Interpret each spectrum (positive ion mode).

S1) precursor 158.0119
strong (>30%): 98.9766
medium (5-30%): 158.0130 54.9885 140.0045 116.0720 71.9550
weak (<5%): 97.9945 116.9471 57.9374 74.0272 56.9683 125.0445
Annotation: Likely inorganic or metal-containing ion. Estimated probability 0.80. It comes off at 1.6 min.

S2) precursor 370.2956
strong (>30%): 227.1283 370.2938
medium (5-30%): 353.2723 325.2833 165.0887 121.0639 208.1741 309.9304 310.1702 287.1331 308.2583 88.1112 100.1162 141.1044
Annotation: Best ion formula, uncertain: C21H40NO4+. Estimated probability 0.84. It comes off at 1.6 min.
Assigned peaks: 88.1112 C5H14N+; 121.0639 C8H9O+; 227.1283 C12H19O4+ (C9H21N lost); 308.2583 C19H34NO2+ (C2H6O2 lost); 370.2938 C21H40NO4+ (precursor)

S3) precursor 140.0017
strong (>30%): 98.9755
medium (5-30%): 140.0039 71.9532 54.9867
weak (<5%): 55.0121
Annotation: Likely inorganic or metal-containing ion. Estimated probability 0.80. It comes off at 1.6 min.

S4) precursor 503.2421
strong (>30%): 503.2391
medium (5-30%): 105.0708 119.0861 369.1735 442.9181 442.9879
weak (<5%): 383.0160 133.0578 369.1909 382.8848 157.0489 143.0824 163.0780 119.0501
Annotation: Fragments with one fitting formula: 119.0861 C9H11+, 105.0708 C8H9+. Formula: undetermined. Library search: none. It comes off at 1.6 min.

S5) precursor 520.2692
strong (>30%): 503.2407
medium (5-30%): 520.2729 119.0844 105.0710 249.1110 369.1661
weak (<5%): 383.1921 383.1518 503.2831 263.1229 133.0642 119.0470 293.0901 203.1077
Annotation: Best ion formula, uncertain: C31H38NO6+. Estimated probability 0.58. It comes off at 1.6 min.
Assigned peaks: 105.0710 C8H9+; 249.1110 C14H17O4+; 503.2407 C31H35O6+ (NH3 lost); 520.2729 C31H38NO6+ (precursor)

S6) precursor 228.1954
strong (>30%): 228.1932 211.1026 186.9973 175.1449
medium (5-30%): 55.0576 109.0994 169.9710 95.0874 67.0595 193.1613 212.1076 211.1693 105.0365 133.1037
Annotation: Losses from the precursor: NH3 to 211.1693. Formula: undetermined. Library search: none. It comes off at 1.7 min.

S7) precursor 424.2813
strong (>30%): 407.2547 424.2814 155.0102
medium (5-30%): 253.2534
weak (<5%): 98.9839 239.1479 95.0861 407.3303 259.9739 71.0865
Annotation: Losses from the precursor: NH3 to 407.2547. Candidate ion formulas, none certain: C20H43NO6P+ (score 0.29, explains 74%). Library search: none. It comes off at 1.7 min.

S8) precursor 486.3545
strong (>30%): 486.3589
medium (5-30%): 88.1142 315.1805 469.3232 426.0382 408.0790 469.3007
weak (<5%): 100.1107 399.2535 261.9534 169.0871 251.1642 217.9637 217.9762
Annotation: Best ion formula, uncertain: C28H49NNaO4+. Another ion of the same compound would help confirm this. It comes off at 1.7 min.

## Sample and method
Study design: Plasma untargeted metabolomics and lipidomics of scleroderma patients at low or high risk of pulmonary arterial hypertension (PAH) compared with healthy controls. High-risk patients underwent catheterization and were classed as normal, borderline or PAH. Blood was drawn at rest and at peak exercise.
Run type: standard
Method: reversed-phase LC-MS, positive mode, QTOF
Material: lipid standards
Project: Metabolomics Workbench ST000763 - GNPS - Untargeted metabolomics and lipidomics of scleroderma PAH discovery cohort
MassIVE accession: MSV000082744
